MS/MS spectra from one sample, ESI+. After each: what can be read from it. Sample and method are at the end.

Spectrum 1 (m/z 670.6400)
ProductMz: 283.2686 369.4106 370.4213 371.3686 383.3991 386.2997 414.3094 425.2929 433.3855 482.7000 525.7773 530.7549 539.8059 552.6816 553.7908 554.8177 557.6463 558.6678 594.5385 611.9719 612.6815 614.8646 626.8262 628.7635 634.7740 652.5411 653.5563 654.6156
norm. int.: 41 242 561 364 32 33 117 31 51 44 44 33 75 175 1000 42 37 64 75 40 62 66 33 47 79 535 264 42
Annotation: Reads as inorganic or metal-containing ion. This scan alone may not settle the call. Confidence 0.69. RT 72.8 min.

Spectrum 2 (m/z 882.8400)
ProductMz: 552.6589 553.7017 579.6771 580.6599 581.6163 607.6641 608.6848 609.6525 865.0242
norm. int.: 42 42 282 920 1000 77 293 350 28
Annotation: Best ion formula, uncertain: C55H110NO6+. The selected precursor is its M+2 isotope peak. RT 72.4 min.

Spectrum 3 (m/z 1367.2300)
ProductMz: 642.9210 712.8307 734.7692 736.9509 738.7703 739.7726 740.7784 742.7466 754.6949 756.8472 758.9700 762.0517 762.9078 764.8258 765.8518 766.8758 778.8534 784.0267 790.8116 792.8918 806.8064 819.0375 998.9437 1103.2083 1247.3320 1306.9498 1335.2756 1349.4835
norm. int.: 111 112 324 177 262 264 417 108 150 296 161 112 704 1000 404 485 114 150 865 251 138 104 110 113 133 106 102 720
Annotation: Best ion formula, uncertain: C94H160NO4+. Another ion of the same compound would help confirm this. Much of the strong signal is not assigned to this ion. RT 72.3 min.

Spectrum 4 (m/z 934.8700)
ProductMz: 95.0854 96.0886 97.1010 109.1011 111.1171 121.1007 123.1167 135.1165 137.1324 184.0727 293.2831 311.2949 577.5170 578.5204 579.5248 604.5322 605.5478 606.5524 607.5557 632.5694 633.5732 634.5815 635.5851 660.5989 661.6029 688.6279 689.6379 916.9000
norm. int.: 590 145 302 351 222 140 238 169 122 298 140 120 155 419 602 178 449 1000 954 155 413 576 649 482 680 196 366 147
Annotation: Best ion formula, uncertain: C59H114NO6+. The selected precursor is its M+2 isotope peak. Confidence 0.62. RT 72.4 min.

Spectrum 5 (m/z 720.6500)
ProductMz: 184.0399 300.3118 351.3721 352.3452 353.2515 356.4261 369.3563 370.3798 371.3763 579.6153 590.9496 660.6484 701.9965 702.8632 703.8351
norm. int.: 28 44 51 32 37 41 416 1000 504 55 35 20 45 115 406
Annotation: Best ion formula, uncertain: C45H86NO5+. This scan alone may not settle the call. Confidence 0.80. RT 72.5 min.

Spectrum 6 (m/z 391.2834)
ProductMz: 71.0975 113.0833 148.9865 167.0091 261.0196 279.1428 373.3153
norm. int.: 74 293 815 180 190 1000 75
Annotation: Best ion formula, uncertain: C22H40NaO4+. This scan alone may not settle the call. Much of the strong signal is not assigned to this ion. RT 72.5 min.

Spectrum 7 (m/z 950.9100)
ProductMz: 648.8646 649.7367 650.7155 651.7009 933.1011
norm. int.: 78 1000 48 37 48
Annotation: Best ion formula, uncertain: C60H120NO6+. This scan alone may not settle the call. RT 72.7 min.

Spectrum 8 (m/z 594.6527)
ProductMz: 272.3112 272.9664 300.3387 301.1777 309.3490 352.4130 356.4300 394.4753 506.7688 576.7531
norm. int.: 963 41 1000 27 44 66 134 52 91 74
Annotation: The ion is C40H84NO+. This scan alone may not settle the call. Much of the strong signal is not assigned to this ion. RT 73.1 min.

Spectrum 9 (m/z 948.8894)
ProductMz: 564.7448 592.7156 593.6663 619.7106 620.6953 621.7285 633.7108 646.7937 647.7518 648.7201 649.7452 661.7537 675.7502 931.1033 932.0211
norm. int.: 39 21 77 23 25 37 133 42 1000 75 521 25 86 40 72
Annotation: Best ion formula, uncertain: C60H118NO6+. This scan alone may not settle the call. RT 72.7 min.

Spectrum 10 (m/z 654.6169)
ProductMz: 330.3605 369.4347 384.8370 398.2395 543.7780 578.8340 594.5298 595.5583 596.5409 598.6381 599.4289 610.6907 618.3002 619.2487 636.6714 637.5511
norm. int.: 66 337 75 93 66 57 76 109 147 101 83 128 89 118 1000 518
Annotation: Best ion formula, uncertain: C44H80NO2+. This scan alone may not settle the call. RT 72.5 min.

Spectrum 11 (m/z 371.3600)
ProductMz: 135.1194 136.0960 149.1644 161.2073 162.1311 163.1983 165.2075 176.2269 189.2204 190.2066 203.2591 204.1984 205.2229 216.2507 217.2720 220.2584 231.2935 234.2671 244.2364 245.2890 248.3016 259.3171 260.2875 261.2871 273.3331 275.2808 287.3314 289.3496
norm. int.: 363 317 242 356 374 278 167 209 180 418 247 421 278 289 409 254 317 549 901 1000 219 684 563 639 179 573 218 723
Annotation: Fragments with one fitting formula: 136.0960 C5H14NO3+. RT 73.0 min.

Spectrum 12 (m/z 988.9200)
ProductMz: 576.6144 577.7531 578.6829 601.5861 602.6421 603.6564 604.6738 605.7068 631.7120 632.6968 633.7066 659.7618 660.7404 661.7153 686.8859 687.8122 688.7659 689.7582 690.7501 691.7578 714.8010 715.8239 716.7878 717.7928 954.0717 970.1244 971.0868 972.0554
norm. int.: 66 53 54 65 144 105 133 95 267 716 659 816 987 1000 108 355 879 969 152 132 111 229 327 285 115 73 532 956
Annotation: Best ion formula, uncertain: C63H122NO6+. RT 73.1 min.

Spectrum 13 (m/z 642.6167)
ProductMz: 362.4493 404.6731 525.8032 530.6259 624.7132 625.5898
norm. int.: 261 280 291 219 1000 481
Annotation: Precursor loses NH3 to 625.5898. Best ion formula, uncertain: C43H80NO2+. This scan alone may not settle the call. RT 72.9 min.

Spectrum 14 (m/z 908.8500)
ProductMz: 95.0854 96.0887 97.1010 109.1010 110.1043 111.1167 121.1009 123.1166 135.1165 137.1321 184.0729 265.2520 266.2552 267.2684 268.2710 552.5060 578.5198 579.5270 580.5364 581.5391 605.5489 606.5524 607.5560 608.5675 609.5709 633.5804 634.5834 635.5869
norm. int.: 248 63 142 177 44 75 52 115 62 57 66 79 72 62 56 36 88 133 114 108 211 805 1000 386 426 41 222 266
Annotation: Fragments with one fitting formula: 137.1321 C10H17+, 135.1165 C10H15+, 123.1166 C9H15+, 121.1009 C9H13+, 111.1167 C8H15+, 109.1010 C8H13+, 97.1010 C7H13+, 95.0854 C7H11+. RT 72.4 min.

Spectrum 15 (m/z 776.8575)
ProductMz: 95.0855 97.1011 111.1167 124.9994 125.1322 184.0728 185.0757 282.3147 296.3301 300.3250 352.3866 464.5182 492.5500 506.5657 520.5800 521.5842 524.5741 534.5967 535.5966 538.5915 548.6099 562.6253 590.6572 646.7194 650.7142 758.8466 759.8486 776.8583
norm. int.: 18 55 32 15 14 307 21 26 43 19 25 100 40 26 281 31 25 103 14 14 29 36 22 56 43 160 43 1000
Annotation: Precursor loses H2O to 758.8466. Fragments with one fitting formula: 111.1167 C8H15+, 97.1011 C7H13+, 95.0855 C7H11+. RT 72.5 min.

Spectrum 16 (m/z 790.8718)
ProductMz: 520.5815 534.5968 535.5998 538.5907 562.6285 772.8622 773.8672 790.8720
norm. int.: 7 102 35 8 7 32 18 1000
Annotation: Precursor loses H2O to 772.8622. [M+H]+ of C54H111NO; a weak lead is N,N-dioctadecyloctadecan-1-amine oxide, CCCCCCCCCCCCCCCCCC[N+]([O-])(CCCCCCCCCCCCCCCCCC)CCCCCCCCCCCCCCCCCC or something close to it. Confidence 0.60. RT 72.5 min.
Possible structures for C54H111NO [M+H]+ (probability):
0.60 N,N-dioctadecyloctadecan-1-amine oxide, CCCCCCCCCCCCCCCCCC[N+]([O-])(CCCCCCCCCCCCCCCCCC)CCCCCCCCCCCCCCCCCC
0.40 none of these

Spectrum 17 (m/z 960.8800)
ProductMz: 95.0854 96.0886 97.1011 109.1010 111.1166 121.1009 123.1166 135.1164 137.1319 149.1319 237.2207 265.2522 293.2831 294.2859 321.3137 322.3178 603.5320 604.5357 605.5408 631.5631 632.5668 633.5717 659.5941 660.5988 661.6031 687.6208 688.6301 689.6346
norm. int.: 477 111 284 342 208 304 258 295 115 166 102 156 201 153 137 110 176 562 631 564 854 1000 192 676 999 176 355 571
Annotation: Best ion formula, uncertain: C61H116NO6+. The selected precursor is its M+2 isotope peak. Confidence 0.64. RT 72.4 min.

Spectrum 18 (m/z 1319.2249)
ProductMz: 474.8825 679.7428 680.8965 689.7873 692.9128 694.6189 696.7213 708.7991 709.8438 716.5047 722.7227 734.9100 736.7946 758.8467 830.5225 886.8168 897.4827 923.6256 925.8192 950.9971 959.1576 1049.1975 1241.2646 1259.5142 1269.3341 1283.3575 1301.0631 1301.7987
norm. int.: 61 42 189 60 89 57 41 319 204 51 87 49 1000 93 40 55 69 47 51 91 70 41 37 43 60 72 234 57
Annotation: Best ion formula, uncertain: C90H160NO4+. Another ion of the same compound would help confirm this. Much of the strong signal is not assigned to this ion. RT 72.8 min.

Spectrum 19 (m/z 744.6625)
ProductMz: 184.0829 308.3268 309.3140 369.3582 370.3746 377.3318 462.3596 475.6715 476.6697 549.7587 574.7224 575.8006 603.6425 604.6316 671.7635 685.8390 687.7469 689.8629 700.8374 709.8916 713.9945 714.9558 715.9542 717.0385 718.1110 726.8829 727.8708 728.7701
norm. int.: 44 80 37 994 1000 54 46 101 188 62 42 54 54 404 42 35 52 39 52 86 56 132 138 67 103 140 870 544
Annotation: Best ion formula, uncertain: C51H86NO2+. RT 72.6 min.

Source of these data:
Organism or sample type: Homo sapiens
Acquired on: LTQ Orbitrap Velos
Treatment: icMERS-CoV infection
Method: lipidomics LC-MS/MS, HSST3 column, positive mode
Material: primary lung fibroblasts
Time: 24 h
Dataset: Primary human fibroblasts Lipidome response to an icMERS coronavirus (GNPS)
